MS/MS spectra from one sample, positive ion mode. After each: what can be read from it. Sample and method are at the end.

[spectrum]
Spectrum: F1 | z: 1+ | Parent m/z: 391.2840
(63.032,7)
(65.958,8)
(70.991,7)
(84.947,9)
(121.029,7) C7H5O2+
(127.132,7)
(149.023,100) C8H5O3+
(201.806,8)
(213.856,8)
(279.786,7)
(304.873,13)
(346.862,8)
(346.929,7)
Tentatively Dioctyl Phthalate, CCCCCCCCOC(=O)c1ccccc1C(=O)OCCCCCCCC or a related isomer (C24H38O4, [M+H]+). Likely class: Benzene and substituted derivatives. Estimated probability 0.60. RT 45 s. CE 55.
Possible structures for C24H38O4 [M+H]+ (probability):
  Dioctyl Phthalate, CCCCCCCCOC(=O)c1ccccc1C(=O)OCCCCCCCC (6%)
  2-O-octan-3-yl 1-O-octyl benzene-1,2-dicarboxylate, CCCCCCCCOC(=O)c1ccccc1C(=O)OC(CC)CCCCC (6%)
  Di-n-2-propylpentylphthalate, CCCC(CCC)COC(=O)c1ccccc1C(=O)OCC(CCC)CCC (5%)
  other (83%)

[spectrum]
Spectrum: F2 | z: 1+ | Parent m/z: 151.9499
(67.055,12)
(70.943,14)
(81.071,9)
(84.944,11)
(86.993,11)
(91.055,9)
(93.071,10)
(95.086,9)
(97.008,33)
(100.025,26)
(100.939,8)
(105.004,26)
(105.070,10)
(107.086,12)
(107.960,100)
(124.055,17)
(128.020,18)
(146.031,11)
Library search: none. No formula scored well. Losses from the precursor: CO2 to 107.960. RT 40 s. CE 55.

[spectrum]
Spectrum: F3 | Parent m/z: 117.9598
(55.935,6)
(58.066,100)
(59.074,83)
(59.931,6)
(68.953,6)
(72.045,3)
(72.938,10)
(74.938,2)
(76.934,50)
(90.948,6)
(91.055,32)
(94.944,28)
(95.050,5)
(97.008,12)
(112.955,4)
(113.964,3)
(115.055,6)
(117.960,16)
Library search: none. No formula scored well. The spectrum may be mixed. RT 43 s. CE 55.

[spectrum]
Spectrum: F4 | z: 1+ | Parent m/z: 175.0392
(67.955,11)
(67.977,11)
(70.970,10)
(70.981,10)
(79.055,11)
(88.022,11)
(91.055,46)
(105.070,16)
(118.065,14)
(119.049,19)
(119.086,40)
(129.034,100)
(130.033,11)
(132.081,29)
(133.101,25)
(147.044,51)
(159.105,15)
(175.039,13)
Ion formula C10H7O3+; adduct and structure open. The spectrum may be mixed. RT 15 s. CE 55.

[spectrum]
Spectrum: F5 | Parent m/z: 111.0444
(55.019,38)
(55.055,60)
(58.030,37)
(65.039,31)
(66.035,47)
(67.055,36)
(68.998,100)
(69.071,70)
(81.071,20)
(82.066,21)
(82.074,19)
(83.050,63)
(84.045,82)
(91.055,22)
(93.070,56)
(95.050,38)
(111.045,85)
C6H7O2+; most likely C6H6O2 as [M+H]+. No structure assigned. The spectrum may be mixed. RT 27 s. CE 55.

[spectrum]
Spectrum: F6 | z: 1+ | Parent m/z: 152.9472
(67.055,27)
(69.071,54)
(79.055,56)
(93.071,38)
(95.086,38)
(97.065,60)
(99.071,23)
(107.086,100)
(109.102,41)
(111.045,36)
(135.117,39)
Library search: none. No formula scored well. The spectrum may be mixed. RT 50 s. CE 55.

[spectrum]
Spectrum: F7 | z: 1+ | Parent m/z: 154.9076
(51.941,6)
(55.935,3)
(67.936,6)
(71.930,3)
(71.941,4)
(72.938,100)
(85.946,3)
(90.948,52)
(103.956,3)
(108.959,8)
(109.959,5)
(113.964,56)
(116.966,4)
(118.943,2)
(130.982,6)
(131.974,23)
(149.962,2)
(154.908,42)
Reads as inorganic or metal-containing ion. Estimated probability 0.80. The spectrum may be mixed. RT 36 s. CE 55.

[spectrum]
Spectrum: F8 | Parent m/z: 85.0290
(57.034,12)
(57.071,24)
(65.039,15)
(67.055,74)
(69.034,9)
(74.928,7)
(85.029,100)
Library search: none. No formula scored well. Low-mass fragments fit 69.034 C4H5O+. The spectrum may be mixed. RT 21 s. CE 55.

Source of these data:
Organism: Bacteroides thetaiotaomicron
Instrument: Thermo Q-Exactive HF
Time: 24 h
Material: microbial cells
Strain: ATCC 29148
Treatment: 13C-labelled inulin tracer
Method: Fmoc-derivatization-LC-HRMS
Run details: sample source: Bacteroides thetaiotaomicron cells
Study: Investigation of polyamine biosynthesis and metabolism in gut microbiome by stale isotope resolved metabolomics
